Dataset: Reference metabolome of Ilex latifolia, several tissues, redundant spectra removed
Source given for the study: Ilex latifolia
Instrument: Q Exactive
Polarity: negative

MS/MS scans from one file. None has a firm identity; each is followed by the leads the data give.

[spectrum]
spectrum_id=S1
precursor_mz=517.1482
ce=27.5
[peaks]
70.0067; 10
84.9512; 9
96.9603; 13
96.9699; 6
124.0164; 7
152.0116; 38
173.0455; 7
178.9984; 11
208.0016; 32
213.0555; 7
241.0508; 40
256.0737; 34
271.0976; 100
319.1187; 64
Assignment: Ion formula probably C23H30ClO11-. Estimated probability 0.55.
Peak assignments: 96.9699 = CH2ClO3-; 152.0116 = C7H4O4-•; 173.0455 = C7H9O5-; 213.0555 = C13H9O3-; 241.0508 = C14H9O4-; 256.0737 = C15H12O4-•; 271.0976 = C16H15O4-; 319.1187 = C17H19O6-

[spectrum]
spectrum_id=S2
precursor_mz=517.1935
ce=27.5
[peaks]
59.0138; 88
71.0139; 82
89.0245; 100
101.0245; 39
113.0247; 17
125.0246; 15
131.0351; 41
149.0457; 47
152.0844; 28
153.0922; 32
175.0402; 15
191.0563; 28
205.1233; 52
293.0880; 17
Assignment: C23H33O13-; most likely C22H32O11 as [M+HCOO]-. No structure assigned. Estimated probability 0.71.
Peak assignments: 59.0138 = C2H3O2-; 71.0139 = C3H3O2-; 89.0245 = C3H5O3-; 101.0245 = C4H5O3-; 113.0247 = C5H5O3-; 125.0246 = C6H5O3-; 131.0351 = C5H7O4-; 149.0457 = C5H9O5-; 152.0844 = C9H12O2-•; 153.0922 = C9H13O2-; 175.0402 = C10H7O3-; 191.0563 = C7H11O6-; 205.1233 = C13H17O2-; 293.0880 = C11H17O9-

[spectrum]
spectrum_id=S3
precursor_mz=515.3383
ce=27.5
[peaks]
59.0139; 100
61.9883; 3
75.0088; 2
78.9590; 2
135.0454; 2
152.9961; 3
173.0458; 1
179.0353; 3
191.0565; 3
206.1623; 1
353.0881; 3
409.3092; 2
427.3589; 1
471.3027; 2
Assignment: Ion formula probably C31H47O6-. Estimated probability 0.81.
Peak assignments: 59.0139 = C2H3O2-

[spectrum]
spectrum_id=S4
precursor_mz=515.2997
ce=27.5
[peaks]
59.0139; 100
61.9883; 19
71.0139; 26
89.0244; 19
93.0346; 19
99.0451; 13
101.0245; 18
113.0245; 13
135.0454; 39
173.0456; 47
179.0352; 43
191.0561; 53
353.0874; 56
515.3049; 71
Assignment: Small ions: 113.0245 C5H5O3-, 101.0245 C4H5O3-, 99.0451 C5H7O2-, 93.0346 C6H5O-, 89.0244 C3H5O3-, 71.0139 C3H3O2-, 59.0139 C2H3O2-. No formula scored well. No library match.

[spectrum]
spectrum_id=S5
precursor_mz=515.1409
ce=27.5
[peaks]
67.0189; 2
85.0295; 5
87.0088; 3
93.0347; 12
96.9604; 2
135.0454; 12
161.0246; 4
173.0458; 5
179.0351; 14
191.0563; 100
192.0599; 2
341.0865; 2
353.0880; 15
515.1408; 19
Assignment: Tentatively O=C(C=Cc1ccc(OC2OC(CO)C(O)C(O)C2O)c(O)c1)OC1CC(O)(C(=O)O)CC(O)C1O or a related isomer (C22H28O14, [M-H]-). Estimated probability 0.53.
Candidates for C22H28O14 [M-H]-, with the chance of each: O=C(C=Cc1ccc(OC2OC(CO)C(O)C(O)C2O)c(O)c1)OC1CC(O)(C(=O)O)CC(O)C1O 34%; 4-O-(4-O-glucopyranosylcaffeoyl)quinic acid, O=C(C=Cc1ccc(OC2OC(CO)C(O)C(O)C2O)c(O)c1)OC1C(O)CC(O)(C(=O)O)CC1O 4%; other 62%
Peak assignments: 85.0295 = C4H5O2-; 93.0347 = C6H5O-; 135.0454 = C8H7O2-; 173.0458 = C7H9O5-; 179.0351 = C9H7O4-; 191.0563 = C7H11O6-; 353.0880 = C16H17O9-; 515.1408 = precursor

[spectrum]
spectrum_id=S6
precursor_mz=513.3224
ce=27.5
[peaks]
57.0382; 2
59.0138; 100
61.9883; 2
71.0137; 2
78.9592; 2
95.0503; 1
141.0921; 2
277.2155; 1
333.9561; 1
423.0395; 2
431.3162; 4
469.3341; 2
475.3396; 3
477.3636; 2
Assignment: Ion formula probably C31H45O6-. Estimated probability 0.87.
Peak assignments: 59.0138 = C2H3O2-

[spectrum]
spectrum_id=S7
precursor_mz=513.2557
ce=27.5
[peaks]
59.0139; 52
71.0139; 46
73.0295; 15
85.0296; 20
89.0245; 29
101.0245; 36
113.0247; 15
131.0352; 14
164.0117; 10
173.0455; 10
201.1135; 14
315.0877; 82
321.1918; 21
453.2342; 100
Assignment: C22H41O13-; most likely C20H38O11 as [M+CH3COO]-. No structure assigned. Estimated probability 0.83.
Peak assignments: 59.0139 = C2H3O2-; 71.0139 = C3H3O2-; 73.0295 = C3H5O2-; 85.0296 = C4H5O2-; 89.0245 = C3H5O3-; 101.0245 = C4H5O3-; 113.0247 = C5H5O3-; 131.0352 = C5H7O4-; 173.0455 = C7H9O5-; 201.1135 = C10H17O4-; 321.1918 = C15H29O7-; 453.2342 = C20H37O11- (loss of C2H4O2)

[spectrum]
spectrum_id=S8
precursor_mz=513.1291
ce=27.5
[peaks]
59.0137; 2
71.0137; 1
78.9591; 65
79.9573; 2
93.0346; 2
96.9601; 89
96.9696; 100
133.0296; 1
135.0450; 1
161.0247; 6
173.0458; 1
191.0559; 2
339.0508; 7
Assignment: Tentative formulas, best first: C23H30ClN2O5S2- (score 0.13, explains 97%). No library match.

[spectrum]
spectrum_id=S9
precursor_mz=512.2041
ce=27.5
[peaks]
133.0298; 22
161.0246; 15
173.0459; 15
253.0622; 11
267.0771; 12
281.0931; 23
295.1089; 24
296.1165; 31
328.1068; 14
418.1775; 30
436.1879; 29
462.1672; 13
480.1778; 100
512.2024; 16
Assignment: Neutral losses: CH4O to 480.1778. Small ions: 173.0459 C7H9O5-. No formula scored well. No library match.

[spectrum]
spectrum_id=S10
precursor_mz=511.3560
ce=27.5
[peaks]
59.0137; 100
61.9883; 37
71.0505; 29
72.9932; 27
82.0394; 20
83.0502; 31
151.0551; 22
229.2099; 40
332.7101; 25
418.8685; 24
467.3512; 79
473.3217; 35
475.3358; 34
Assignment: Neutral losses: 2 H2O to 475.3358. Small ions: 83.0502 C5H7O-, 72.9932 C2HO3-, 71.0505 C4H7O-, 59.0137 C2H3O2-. No formula scored well. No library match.

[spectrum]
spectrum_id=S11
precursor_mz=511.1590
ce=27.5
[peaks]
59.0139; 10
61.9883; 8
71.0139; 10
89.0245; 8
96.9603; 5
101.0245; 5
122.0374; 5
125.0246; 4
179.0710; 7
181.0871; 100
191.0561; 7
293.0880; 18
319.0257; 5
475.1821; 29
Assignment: Ion formula probably C21H32ClO12-. Estimated probability 0.82.
Peak assignments: 59.0139 = C2H3O2-; 71.0139 = C3H3O2-; 89.0245 = C3H5O3-; 101.0245 = C4H5O3-; 179.0710 = C10H11O3-; 181.0871 = C10H13O3-; 191.0561 = C7H11O6-; 293.0880 = C11H17O9-; 475.1821 = C21H31O12- (loss of HCl)

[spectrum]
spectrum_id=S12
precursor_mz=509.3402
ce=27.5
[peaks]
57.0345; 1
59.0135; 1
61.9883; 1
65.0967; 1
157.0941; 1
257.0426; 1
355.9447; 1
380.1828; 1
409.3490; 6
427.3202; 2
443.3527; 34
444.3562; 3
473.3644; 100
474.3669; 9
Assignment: Ion formula probably C30H50ClO4-. Estimated probability 0.79.
Peak assignments: 409.3490 = C29H45O- (loss of CH5ClO3); 443.3527 = C29H47O3- (loss of CH3ClO); 473.3644 = C30H49O4- (loss of HCl)

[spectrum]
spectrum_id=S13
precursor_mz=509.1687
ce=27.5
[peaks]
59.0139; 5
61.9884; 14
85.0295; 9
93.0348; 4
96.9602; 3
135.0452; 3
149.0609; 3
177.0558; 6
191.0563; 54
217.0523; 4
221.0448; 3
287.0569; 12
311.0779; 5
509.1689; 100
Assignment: Small ions: 93.0348 C6H5O-, 85.0295 C4H5O2-, 59.0139 C2H3O2-. No formula scored well. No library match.

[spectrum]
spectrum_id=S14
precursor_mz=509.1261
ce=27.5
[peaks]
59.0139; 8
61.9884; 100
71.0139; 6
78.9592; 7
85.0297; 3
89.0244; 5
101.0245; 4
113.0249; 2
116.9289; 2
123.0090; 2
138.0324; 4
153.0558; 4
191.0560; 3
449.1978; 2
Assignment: Tentative formulas, best first: C18H25N2O15- (score 0.80, explains 87%). Under C18H25N2O15-: main product ions: 153.0558 C8H9O3-, 101.0245 C4H5O3-, 89.0244 C3H5O3-, 71.0139 C3H3O2-, 59.0139 C2H3O2-. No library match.

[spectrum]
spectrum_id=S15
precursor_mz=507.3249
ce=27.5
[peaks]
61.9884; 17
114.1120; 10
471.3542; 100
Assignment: Composition C30H48ClO4-; not identified further. Some main peaks are unassigned, so the spectrum may be mixed.
